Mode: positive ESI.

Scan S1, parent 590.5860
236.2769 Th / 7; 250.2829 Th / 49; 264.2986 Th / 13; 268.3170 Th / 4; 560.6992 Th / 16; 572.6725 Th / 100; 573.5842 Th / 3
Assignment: Composition C39H76NO2+; not identified further. A better scan would help confirm this. Some main peaks are unassigned, so the spectrum may be mixed. It comes off at 3804 s.

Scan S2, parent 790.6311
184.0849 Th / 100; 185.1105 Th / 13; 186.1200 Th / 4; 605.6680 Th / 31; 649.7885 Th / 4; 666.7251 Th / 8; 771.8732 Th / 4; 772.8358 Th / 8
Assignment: Best ion formula, uncertain: C44H89NO8P+. Class: Glycerophospholipids. It comes off at 3804 s.

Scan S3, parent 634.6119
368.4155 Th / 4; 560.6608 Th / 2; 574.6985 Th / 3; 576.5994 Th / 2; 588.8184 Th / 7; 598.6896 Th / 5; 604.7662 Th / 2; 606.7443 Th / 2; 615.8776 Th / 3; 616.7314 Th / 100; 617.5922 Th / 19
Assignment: Composition C41H80NO3+; not identified further. A better scan would help confirm this. It comes off at 3801 s.

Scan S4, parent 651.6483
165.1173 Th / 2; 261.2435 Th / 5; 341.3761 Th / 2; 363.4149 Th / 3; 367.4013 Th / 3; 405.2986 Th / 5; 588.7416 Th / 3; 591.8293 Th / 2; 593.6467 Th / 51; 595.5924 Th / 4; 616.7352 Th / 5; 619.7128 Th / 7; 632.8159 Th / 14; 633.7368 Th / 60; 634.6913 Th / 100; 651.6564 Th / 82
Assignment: Best ion formula, uncertain: C42H84NO3+. The selected precursor is its M+1 isotope peak. It comes off at 3806 s.

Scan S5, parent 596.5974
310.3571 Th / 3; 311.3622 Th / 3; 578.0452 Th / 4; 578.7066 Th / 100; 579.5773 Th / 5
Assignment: Composition C38H78NO3+; not identified further. A better scan would help confirm this. It comes off at 3790 s.

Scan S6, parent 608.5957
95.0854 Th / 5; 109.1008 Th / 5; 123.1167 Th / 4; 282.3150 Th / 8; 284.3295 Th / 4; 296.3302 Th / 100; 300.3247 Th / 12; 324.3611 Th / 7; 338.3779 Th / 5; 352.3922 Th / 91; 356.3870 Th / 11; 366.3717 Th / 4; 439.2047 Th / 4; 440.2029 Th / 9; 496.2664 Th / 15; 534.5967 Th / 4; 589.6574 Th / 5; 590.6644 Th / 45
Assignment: Likely formula C39H77NO3 ([M+H]+, ion C39H78NO3+). It comes off at 3810 s.
Assigned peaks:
- 95.0854 C7H11+
- 109.1008 C8H13+
- 282.3150 C19H40N+
- 296.3302 C20H42N+
- 300.3247 C19H42NO+
- 324.3611 C22H46N+
- 338.3779 C23H48N+
- 352.3922 C24H50N+
- 356.3870 C23H50NO+

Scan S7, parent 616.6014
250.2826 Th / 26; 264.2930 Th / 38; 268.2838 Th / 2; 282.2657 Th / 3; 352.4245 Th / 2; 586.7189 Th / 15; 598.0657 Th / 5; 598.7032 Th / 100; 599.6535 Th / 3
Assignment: Composition C41H78NO2+; not identified further. A better scan would help confirm this. Some main peaks are unassigned, so the spectrum may be mixed. It comes off at 3800 s.

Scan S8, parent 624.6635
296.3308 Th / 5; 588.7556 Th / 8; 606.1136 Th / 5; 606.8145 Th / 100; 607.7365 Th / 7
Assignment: Best ion formula, uncertain: C41H86NO2+. It comes off at 3809 s.

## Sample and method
Organism: Homo sapiens
Acquired on: LTQ Orbitrap Velos
Treatment: mock infection (control)
Material: primary lung fibroblasts
Time: 0 h
Method: lipidomics LC-MS/MS, HSST3 column, positive mode
Title: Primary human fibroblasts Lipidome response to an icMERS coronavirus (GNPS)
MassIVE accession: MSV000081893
